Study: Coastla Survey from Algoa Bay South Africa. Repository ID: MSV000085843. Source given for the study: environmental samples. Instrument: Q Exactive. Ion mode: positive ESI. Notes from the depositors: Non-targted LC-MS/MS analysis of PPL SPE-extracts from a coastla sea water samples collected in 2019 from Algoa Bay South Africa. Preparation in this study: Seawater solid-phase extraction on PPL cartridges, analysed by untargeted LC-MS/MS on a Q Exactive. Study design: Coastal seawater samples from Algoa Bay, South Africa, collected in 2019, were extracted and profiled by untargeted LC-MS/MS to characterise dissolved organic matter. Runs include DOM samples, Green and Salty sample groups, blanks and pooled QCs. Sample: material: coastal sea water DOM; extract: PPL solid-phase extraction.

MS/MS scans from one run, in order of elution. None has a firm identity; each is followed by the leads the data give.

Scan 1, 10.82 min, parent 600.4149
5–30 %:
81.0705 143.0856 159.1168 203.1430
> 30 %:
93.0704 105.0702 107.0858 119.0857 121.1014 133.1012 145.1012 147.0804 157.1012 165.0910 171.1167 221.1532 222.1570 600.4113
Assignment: By mass alone: 171.1167 C13H15+, 159.1168 C12H15+, 157.1012 C12H13+, 145.1012 C11H13+, 143.0856 C11H11+, 133.1012 C10H13+, 121.1014 C9H13+, 119.0857 C9H11+, 107.0858 C8H11+, 105.0702 C8H9+, 93.0704 C7H9+, 81.0705 C6H9+. No confident formula. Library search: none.

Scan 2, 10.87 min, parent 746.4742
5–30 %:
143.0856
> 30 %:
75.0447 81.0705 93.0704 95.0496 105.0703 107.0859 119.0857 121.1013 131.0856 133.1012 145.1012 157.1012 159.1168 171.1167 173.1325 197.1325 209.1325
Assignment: By mass alone: 173.1325 C13H17+, 171.1167 C13H15+, 159.1168 C12H15+, 157.1012 C12H13+, 145.1012 C11H13+, 143.0856 C11H11+, 133.1012 C10H13+, 131.0856 C10H11+, 121.1013 C9H13+, 119.0857 C9H11+, 107.0859 C8H11+, 105.0703 C8H9+, 95.0496 C6H7O+, 93.0704 C7H9+, 81.0705 C6H9+, 75.0447 C3H7O2+. Candidate ion formulas, none certain: C42H69NO8P+ (score 0.21, explains 100%). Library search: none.

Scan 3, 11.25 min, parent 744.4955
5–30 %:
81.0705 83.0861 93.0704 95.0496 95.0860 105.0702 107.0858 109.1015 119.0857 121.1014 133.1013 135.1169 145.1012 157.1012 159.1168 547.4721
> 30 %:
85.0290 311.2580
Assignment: By mass alone: 159.1168 C12H15+, 157.1012 C12H13+, 145.1012 C11H13+, 135.1169 C10H15+, 133.1013 C10H13+, 121.1014 C9H13+, 119.0857 C9H11+, 109.1015 C8H13+, 107.0858 C8H11+, 105.0702 C8H9+, 95.0860 C7H11+, 95.0496 C6H7O+, 93.0704 C7H9+, 85.0290 C4H5O2+, 83.0861 C6H11+, 81.0705 C6H9+. Candidate ion formulas, none certain: C43H71NO7P+ (score 0.42, explains 100%). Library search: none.

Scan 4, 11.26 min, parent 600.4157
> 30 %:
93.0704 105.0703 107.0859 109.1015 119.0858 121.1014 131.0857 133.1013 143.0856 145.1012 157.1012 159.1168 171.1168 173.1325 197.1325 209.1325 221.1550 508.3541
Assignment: Tentative composition C40H55O4+. Likely class: Prenol lipids. The selected precursor is its M+1 isotope peak. Estimated probability 0.90.

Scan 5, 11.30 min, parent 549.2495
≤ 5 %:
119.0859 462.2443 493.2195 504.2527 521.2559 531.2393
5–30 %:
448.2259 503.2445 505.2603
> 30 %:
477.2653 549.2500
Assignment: [M+H]+ of C33H32N4O4; a weak lead is C=Cc1c(C)c2cc3nc4c5c6nc(cc7[nH]c(cc1[nH]2)c(C)c7CC)C(C)=C6C(=O)OC5(O)C(=O)CCC4C3C or something close to it. Likely class: Tetrapyrroles and derivatives. Estimated probability 0.51.
Assigned peaks: 119.0859 C9H11+ | 448.2259 C29H28N4O+• | 462.2443 C32H32NO2+ loss of CHN3O2 | 477.2653 C31H33N4O+ loss of C2O3 | 503.2445 C32H31N4O2+ loss of CH2O2 | 505.2603 C32H33N4O2+ loss of CO2 | 521.2559 C32H33N4O3+ loss of CO | 531.2393 C33H31N4O3+ loss of H2O | 549.2500 precursor
Candidates for C33H32N4O4 [M+H]+, with the chance of each: 0.35 C=Cc1c(C)c2cc3nc4c5c6nc(cc7[nH]c(cc1[nH]2)c(C)c7CC)C(C)=C6C(=O)OC5(O)C(=O)CCC4C3C | 0.04 C=CC1=C(C)c2cc3[nH]c(c4c5[nH]c(cc6nc(cc1n2)C(C)=C6CC)c(C)c5C(=O)OC4=O)C(CCC=O)C3C (in silico) | 0.61 other

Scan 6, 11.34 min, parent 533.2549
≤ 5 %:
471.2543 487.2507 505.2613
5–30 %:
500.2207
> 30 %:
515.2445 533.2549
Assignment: Likely formula C33H32N4O3 ([M+H]+, ion C33H33N4O3+). Likely class: Tetrapyrroles and derivatives. Estimated probability 0.81.
Assigned peaks: 471.2543 C32H31N4+ loss of CH2O3 | 487.2507 C32H31N4O+ loss of CH2O2 | 500.2207 C32H28N4O2+• | 505.2613 C32H33N4O2+ loss of CO | 515.2445 C33H31N4O2+ loss of H2O | 533.2549 precursor

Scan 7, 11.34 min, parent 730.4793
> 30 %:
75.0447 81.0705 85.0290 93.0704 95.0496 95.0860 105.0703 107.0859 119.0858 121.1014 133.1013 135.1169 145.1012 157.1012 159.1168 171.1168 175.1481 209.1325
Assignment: By mass alone: 171.1168 C13H15+, 159.1168 C12H15+, 157.1012 C12H13+, 145.1012 C11H13+, 135.1169 C10H15+, 133.1013 C10H13+, 121.1014 C9H13+, 119.0858 C9H11+, 107.0859 C8H11+, 105.0703 C8H9+, 95.0860 C7H11+, 95.0496 C6H7O+, 93.0704 C7H9+, 85.0290 C4H5O2+, 81.0705 C6H9+, 75.0447 C3H7O2+. Candidate ion formulas, none certain: C42H69NO7P+ (score 0.25, explains 100%). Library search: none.

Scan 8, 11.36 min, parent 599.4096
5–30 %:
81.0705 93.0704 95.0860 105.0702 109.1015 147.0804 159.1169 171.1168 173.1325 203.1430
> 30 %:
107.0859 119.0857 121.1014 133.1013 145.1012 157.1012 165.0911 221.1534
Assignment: Tentative composition C40H55O4+. Estimated probability 0.81.
Assigned peaks: 81.0705 C6H9+ | 93.0704 C7H9+ | 95.0860 C7H11+ | 105.0702 C8H9+ | 107.0859 C8H11+ | 109.1015 C8H13+ | 119.0857 C9H11+ | 121.1014 C9H13+ | 133.1013 C10H13+ | 145.1012 C11H13+ | 147.0804 C10H11O+ | 157.1012 C12H13+ | 159.1169 C12H15+ | 165.0911 C10H13O2+ | 171.1168 C13H15+ | 173.1325 C13H17+ | 203.1430 C14H19O+ | 221.1534 C14H21O2+

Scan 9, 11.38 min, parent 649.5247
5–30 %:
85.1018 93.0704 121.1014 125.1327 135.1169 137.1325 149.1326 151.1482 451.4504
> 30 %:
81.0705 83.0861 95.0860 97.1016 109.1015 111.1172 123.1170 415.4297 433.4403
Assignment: Ion formula C36H73O9+; adduct and structure open. Likely class: Fatty Acyls. Estimated probability 0.99.
Assigned peaks: 81.0705 C6H9+ | 83.0861 C6H11+ | 85.1018 C6H13+ | 93.0704 C7H9+ | 95.0860 C7H11+ | 97.1016 C7H13+ | 109.1015 C8H13+ | 111.1172 C8H15+ | 121.1014 C9H13+ | 123.1170 C9H15+ | 125.1327 C9H17+ | 135.1169 C10H15+ | 137.1325 C10H17+ | 149.1326 C11H17+ | 151.1482 C11H19+ | 451.4504 C30H59O2+ loss of C6H14O7

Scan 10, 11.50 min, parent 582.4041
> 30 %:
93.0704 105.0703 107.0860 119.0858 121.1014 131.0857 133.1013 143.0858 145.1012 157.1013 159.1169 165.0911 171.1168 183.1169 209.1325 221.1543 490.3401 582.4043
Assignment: By mass alone: 171.1168 C13H15+, 159.1169 C12H15+, 157.1013 C12H13+, 145.1012 C11H13+, 143.0858 C11H11+, 133.1013 C10H13+, 131.0857 C10H11+, 121.1014 C9H13+, 119.0858 C9H11+, 107.0860 C8H11+, 105.0703 C8H9+, 93.0704 C7H9+. No confident formula. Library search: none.

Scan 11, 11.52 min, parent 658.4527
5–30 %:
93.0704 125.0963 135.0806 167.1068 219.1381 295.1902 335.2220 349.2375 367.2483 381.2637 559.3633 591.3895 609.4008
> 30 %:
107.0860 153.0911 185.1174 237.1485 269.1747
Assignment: [M+NH4]+ of C35H60O10; a weak lead is CCC1(C2OC(C3OC(O)C(C)CC3C)CC2C)CCC(C2(C)CCC3(CC(O)C(C)C(C(C)C(OC)C(C)C(=O)O)O3)O2)O1 or something close to it. Estimated probability 0.50.
Assigned peaks: 93.0704 C7H9+ | 107.0860 C8H11+ | 125.0963 C8H13O+ | 135.0806 C9H11O+ | 153.0911 C9H13O2+ | 167.1068 C10H15O2+ | 185.1174 C10H17O3+ | 219.1381 C14H19O2+ | 237.1485 C14H21O3+ | 269.1747 C15H25O4+ | 295.1902 C17H27O4+ | 335.2220 C20H31O4+ | 349.2375 C21H33O4+ | 367.2483 C21H35O5+ | 381.2637 C22H37O5+ | 559.3633 C33H51O7+ loss of C2H13NO3 | 591.3895 C34H55O8+ loss of CH9NO2 | 609.4008 C34H57O9+ loss of CH7NO

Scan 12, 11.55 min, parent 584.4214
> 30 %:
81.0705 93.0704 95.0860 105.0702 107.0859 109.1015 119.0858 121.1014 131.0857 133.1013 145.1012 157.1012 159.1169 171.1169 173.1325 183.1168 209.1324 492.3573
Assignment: By mass alone: 173.1325 C13H17+, 171.1169 C13H15+, 159.1169 C12H15+, 157.1012 C12H13+, 145.1012 C11H13+, 133.1013 C10H13+, 131.0857 C10H11+, 121.1014 C9H13+, 119.0858 C9H11+, 109.1015 C8H13+, 107.0859 C8H11+, 105.0702 C8H9+, 95.0860 C7H11+, 93.0704 C7H9+, 81.0705 C6H9+. Candidate ion formulas, none certain: C38H54N3O2+ (score 0.32, explains 95%). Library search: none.

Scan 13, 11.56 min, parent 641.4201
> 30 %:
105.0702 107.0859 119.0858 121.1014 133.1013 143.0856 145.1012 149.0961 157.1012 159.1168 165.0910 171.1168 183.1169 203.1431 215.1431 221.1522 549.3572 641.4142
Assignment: By mass alone: 171.1168 C13H15+, 159.1168 C12H15+, 157.1012 C12H13+, 149.0961 C10H13O+, 145.1012 C11H13+, 143.0856 C11H11+, 133.1013 C10H13+, 121.1014 C9H13+, 119.0858 C9H11+, 107.0859 C8H11+, 105.0702 C8H9+. No confident formula. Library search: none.

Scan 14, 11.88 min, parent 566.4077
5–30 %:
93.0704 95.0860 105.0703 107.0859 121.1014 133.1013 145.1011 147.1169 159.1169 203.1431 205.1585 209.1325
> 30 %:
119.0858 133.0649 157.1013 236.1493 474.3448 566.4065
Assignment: Ion formula C40H53O2+; adduct and structure open. Likely class: Prenol lipids. The selected precursor is its M+1 isotope peak. Estimated probability 0.98.

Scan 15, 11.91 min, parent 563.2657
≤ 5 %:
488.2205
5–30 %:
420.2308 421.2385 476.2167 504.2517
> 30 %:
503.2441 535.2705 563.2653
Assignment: Tentative composition C34H35N4O4+. Likely class: Tetrapyrroles and derivatives. Estimated probability 0.82.
Assigned peaks: 503.2441 C32H31N4O2+ loss of C2H4O2 | 504.2517 C32H32N4O2+• | 535.2705 C33H35N4O3+ loss of CO | 563.2653 precursor
Candidates for C34H34N4O4 [M+H]+, with the chance of each: 0.20 C=CC1=C(C)c2cc3[nH]c(cc4nc(cc5[nH]c(cc1n2)c(C)c5CCC(=O)O)C(CCOC=O)=C4C)c(C)c3C=C | 0.80 other
